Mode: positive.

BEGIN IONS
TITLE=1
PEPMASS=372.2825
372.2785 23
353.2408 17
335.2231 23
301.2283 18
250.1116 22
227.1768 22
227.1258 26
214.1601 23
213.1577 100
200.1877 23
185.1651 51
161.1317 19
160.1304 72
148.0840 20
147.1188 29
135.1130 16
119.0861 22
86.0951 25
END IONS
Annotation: Tentative composition C19H38N3O4+. A better scan would help confirm this. Retention time: 243 s.

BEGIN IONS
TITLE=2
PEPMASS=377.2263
377.2278 80 precursor
375.2204 9
359.2182 36 C17H31N2O6+ loss of H2O
342.2075 14
341.2057 62 C17H29N2O5+ loss of 2 H2O
324.1972 13
323.1934 100 C17H27N2O4+ loss of 3 H2O
228.1318 10
218.1375 20 C10H20NO4+
215.1382 26 C10H19N2O3+
200.1260 80 C10H18NO3+
182.1159 14 C10H16NO2+
166.1216 28 C10H16NO+
164.1061 32 C10H14NO+
136.0764 8
128.1041 9
116.0707 8 C5H10NO2+
86.0971 28 C5H12N+
END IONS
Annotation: Ion C17H33N2O7+, likely [M+H]+ of C17H32N2O7; structure open. Estimated probability 0.76. Retention time: 130 s.

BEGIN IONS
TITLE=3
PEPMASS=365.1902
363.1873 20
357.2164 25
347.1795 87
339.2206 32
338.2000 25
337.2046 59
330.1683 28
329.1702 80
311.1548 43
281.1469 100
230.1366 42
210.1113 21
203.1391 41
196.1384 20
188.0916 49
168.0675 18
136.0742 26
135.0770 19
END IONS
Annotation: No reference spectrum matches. Tentative formulas, best first: C15H29N2O8+ (65% of fragment height). Top candidate: [M+H]+ of C15H28N2O8. Assuming C15H29N2O8+: main product ions: 347.1795 C15H27N2O7+, 329.1702 C15H25N2O6+, 281.1469 C14H21N2O4+, 230.1366 C11H20NO4+, 203.1391 C9H19N2O3+, 188.0916 C8H14NO4+, 136.0742 C8H10NO+, 135.0770 C4H11N2O3+. Losses from the precursor: H2O to 347.1795, 2 H2O to 329.1702, C6H10O5 to 203.1391. Retention time: 77 s.

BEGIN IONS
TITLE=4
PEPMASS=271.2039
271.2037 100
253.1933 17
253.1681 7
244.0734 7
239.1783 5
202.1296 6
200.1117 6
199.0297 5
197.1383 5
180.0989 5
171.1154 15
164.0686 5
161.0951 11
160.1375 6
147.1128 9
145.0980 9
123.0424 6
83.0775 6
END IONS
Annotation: Tentative composition C19H27O+. Retention time: 231 s.

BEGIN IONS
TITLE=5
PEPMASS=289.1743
289.1713 24 precursor
272.1693 17
271.1643 100 C13H23N2O4+ loss of H2O
258.1498 12
246.1095 9
225.1214 12 C11H17N2O3+ loss of C2H8O2
197.1270 47 C10H17N2O2+ loss of C3H8O3
193.1360 9
181.1275 12
171.1085 13
160.1318 88 C8H18NO2+
151.1131 9
143.1174 11 C7H15N2O+
141.0893 11 C8H13O2+
120.0796 11 C8H10N+
116.0713 26 C5H10NO2+
110.0704 13
86.0968 49 C5H12N+
END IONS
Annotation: Ion C13H25N2O5+, likely [M+H]+ of C13H24N2O5; structure open. Estimated probability 0.82. Retention time: 163 s.

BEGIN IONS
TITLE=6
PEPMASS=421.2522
421.2553 76 precursor
419.2343 28
403.2422 70 C19H35N2O7+ loss of H2O
386.2315 23
385.2327 100 C19H33N2O6+ loss of 2 H2O
367.2200 31 C19H31N2O5+ loss of 3 H2O
338.2177 20 C15H32NO7+ loss of C4H5NO
337.2083 57
263.1712 18
259.2010 16 C13H27N2O3+
238.1421 16
216.1225 59 C10H18NO4+
212.1291 18 C14H16N2+•
160.1323 14 C8H18NO2+
150.0883 23
120.0808 17 C8H10N+
116.0691 22 C5H10NO2+
86.0969 17 C5H12N+
END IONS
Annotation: Tentative composition C19H37N2O8+. Estimated probability 0.50. Retention time: 180 s.
Ranked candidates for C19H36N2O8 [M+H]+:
CCOC(=O)C(CC(C)C)NC(=O)C(NCC(=O)C(O)C(O)C(O)CO)C(C)C (in silico): 0.11
other: 0.89

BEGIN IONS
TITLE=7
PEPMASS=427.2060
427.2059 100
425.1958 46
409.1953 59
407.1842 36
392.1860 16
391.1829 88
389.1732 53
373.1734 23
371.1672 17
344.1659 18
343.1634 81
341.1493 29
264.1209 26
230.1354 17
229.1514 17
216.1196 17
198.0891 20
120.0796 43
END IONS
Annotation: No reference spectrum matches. Formula: undetermined. Losses from the precursor: H2O to 409.1953, 3 H2O to 373.1734. Retention time: 123 s.

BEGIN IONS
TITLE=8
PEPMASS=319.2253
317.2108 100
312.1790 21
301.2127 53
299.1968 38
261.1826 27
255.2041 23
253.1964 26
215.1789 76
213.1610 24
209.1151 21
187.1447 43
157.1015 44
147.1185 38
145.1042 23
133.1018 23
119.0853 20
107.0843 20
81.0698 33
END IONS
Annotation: Ion formula C20H31O3+; adduct and structure open. Retention time: 243 s.

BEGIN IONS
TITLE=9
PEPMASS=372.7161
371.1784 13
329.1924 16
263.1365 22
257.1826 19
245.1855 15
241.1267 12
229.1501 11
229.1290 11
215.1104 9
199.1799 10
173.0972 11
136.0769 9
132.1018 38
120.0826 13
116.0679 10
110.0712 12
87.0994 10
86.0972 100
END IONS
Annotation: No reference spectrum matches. Formula: undetermined. Small ions: 86.0972 C5H12N+. Possible markers: 86.0972 (leucine or isoleucine immonium). Retention time: 172 s.

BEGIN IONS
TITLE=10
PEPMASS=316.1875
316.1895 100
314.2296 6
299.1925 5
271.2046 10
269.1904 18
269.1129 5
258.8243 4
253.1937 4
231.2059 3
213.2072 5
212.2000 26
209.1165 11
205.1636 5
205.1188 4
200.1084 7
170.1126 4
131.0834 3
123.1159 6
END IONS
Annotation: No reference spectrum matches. Tentative formulas, best first: C19H26NO3+ (39% of fragment height). Small ions: 123.1159 C9H15+. Retention time: 273 s.

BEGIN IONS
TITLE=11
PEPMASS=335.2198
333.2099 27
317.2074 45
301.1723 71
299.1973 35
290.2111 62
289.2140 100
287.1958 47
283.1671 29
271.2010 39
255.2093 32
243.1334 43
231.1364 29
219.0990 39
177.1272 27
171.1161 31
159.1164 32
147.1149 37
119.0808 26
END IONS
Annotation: Ion formula C20H31O4+; adduct and structure open. Some main peaks are unassigned, so the spectrum may be mixed. Retention time: 282 s.

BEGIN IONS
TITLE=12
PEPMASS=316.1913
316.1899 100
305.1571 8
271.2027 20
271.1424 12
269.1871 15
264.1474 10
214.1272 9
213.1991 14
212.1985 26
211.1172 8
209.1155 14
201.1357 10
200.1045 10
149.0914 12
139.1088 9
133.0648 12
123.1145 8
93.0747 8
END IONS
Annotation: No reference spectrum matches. Formula: undetermined. Retention time: 274 s.

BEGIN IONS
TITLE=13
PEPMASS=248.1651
238.1351 4
231.1389 36
231.0839 5
209.1414 6
204.1508 4
203.1425 100 C14H19O+ loss of CH3NO
186.1119 5
182.0468 11
175.1094 7
173.1194 5
173.0965 6 C12H13O+ loss of C3H9NO
169.0741 6
165.1110 4
161.1117 5
155.0684 4
155.0545 4
145.0998 5 C11H13+
122.0991 7
END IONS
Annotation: Tentative composition C15H22NO2+. Estimated probability 0.59. Retention time: 265 s.

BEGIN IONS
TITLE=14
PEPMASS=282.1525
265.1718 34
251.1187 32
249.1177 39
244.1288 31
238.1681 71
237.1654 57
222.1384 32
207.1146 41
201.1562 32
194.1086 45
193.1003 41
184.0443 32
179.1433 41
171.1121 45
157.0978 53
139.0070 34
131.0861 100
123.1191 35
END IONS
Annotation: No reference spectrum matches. Formula: undetermined. Small ions: 131.0861 C10H11+. Retention time: 281 s.

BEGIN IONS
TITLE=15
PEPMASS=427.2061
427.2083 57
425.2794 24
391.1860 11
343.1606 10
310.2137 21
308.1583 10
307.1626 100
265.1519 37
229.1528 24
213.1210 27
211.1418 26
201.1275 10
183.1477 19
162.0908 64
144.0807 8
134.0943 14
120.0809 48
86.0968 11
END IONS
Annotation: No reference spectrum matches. Tentative formulas, best first: C20H31N2O8+ (92% of fragment height). Losses from the precursor: 2 H2O to 391.1860. Small ions: 144.0807 C10H10N+, 120.0809 C8H10N+, 86.0968 C5H12N+. Possible markers: 120.0809 (phenylalanine immonium). Retention time: 176 s.

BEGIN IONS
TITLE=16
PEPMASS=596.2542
594.2413 10
514.2820 13 C26H44NO7S+ loss of H2O3S
499.2888 13
498.2867 55 C26H44NO6S+ loss of H2O4S
496.2717 21
481.2793 24
480.2758 100
479.2636 11
478.2608 33
463.2686 23
462.2665 92
460.2482 15 C23H40O7S+•
338.2542 10
337.2499 25 C24H33O+
335.2337 10 C24H31O+
319.2421 9
208.0619 11 C7H14NO4S+
126.0217 18 C2H8NO3S+
END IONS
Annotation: Tentatively 3-Sulfocholyltaurine, CC(CCC(=O)NCCS(=O)(=O)O)C1CCC2C3C(O)CC4CC(OS(=O)(=O)O)CCC4(C)C3CC(O)C12C or a related isomer (C26H45NO10S2, [M+H]+). Likely class: Steroids and steroid derivatives. Estimated probability 0.52. Retention time: 216 s.
Ranked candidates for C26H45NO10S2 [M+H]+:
3-Sulfocholyltaurine, CC(CCC(=O)NCCS(=O)(=O)O)C1CCC2C3C(O)CC4CC(OS(=O)(=O)O)CCC4(C)C3CC(O)C12C: 0.32
CC(CCC(=O)NCCS(=O)(=O)O)C1CCC2C3C(OS(=O)(=O)O)CC4CC(O)CCC4(C)C3CC(O)C12C: 0.07
CC(CCC(=O)NCCS(=O)(=O)O)C1CCC2C3C(OS(=O)(=O)O)C(O)C4CC(O)CCC4(C)C3CCC12C: 0.03
other: 0.58

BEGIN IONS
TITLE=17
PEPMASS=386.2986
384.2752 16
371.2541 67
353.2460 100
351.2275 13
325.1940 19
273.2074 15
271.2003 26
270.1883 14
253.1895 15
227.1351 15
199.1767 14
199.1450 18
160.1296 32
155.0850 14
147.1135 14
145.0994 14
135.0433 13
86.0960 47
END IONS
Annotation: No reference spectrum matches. Formula: undetermined. Small ions: 155.0850 C12H11+, 86.0960 C5H12N+. Possible markers: 86.0960 (leucine or isoleucine immonium). Retention time: 271 s.

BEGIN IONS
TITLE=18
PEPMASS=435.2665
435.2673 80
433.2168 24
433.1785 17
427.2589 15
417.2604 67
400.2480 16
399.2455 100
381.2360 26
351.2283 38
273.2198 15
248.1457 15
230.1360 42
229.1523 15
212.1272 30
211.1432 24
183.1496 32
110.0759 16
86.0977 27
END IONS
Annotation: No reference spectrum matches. Formula: undetermined. Losses from the precursor: 2 H2O to 399.2455, 3 H2O to 381.2360. Retention time: 203 s.

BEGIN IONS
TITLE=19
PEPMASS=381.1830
381.1834 70 precursor
379.1797 34
372.6798 23
363.1565 19
346.1647 19
261.1435 89 C11H21N2O5+
247.1446 54 C14H19N2O2+
219.1441 77
216.0957 30
201.1236 39 C9H17N2O3+
177.0836 24
173.1252 23
136.0728 27
132.1013 44 C6H14NO2+
120.0809 100 C8H10N+
116.0693 37 C5H10NO2+
102.0549 21 C4H8NO2+
84.0440 21 C4H6NO+
END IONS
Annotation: Ion C15H29N2O9+, likely [M+H]+ of C15H28N2O9; structure open. A better scan would help confirm this. Estimated probability 0.76. Retention time: 116 s.

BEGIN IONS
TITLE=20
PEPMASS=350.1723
350.1684 25
261.1630 16 C12H25N2O2S+ loss of C2H3NO3
237.1377 9
236.1364 50
235.1063 19 C12H15N2O3+
221.0888 16
219.0770 27
207.1112 17 C11H15N2O2+
193.0954 40
191.0852 17 C7H15N2O2S+
159.0896 9
143.0819 28 C6H11N2O2+
136.0732 24
123.0550 100 C6H7N2O+
120.0790 28
116.0711 14 C5H10NO2+
87.0565 10
86.0972 20 C5H12N+
END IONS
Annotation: Ion C14H28N3O5S+, likely [M+H]+ of C14H27N3O5S; structure open. A better scan would help confirm this. Estimated probability 0.82. Retention time: 139 s.

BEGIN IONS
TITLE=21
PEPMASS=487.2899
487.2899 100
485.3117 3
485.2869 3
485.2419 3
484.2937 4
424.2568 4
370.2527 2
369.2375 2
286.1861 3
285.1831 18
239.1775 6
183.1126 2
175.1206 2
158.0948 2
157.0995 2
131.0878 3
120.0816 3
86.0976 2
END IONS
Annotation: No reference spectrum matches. Formula: undetermined. Retention time: 260 s.

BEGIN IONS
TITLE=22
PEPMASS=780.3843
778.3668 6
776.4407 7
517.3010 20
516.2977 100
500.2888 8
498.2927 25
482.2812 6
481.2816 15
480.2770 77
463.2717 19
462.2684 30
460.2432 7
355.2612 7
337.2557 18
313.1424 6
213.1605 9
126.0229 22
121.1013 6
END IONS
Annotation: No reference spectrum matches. Formula: undetermined. Small ions: 121.1013 C9H13+. Retention time: 215 s.

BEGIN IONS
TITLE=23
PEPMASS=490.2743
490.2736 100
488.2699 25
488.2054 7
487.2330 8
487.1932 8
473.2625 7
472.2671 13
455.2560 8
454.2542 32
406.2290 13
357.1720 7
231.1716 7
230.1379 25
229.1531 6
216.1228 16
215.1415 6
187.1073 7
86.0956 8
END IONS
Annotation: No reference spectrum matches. Formula: undetermined. Losses from the precursor: 2 H2O to 454.2542. Small ions: 86.0956 C5H12N+. Possible markers: 86.0956 (leucine or isoleucine immonium). Retention time: 136 s.

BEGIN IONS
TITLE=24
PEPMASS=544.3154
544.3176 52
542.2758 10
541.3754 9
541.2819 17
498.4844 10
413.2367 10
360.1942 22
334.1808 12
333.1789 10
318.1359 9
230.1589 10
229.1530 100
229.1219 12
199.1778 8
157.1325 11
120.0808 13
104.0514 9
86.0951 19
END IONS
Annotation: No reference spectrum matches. Formula: undetermined. Small ions: 120.0808 C8H10N+, 86.0951 C5H12N+. Possible markers: 86.0951 (leucine or isoleucine immonium). Retention time: 210 s.

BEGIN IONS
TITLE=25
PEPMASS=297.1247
297.1250 35 precursor
295.1617 5
278.1033 3
187.1100 3
157.1326 3
156.0763 3
150.0568 11 C5H12NO2S+
147.1152 3
137.0778 3
136.0756 36 C8H10NO+
132.1049 2
121.0842 10
120.0806 100 C8H10N+
116.0700 5 C5H10NO2+
104.0529 5 C4H10NS+
103.0559 3
86.0955 5 C5H12N+
84.0828 3
END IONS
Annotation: Tentatively H-Phe-Met-OH, CSCCC(NC(=O)C(N)Cc1ccccc1)C(=O)O or a related isomer (C14H20N2O3S, [M+H]+). Likely class: Carboxylic acids and derivatives. Estimated probability 0.66. Retention time: 132 s.
Ranked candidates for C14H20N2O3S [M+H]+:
H-Phe-Met-OH, CSCCC(NC(=O)C(N)Cc1ccccc1)C(=O)O: 0.66
other: 0.34

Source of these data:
Sample origin: Mus musculus
MS platform: maXis
Preparation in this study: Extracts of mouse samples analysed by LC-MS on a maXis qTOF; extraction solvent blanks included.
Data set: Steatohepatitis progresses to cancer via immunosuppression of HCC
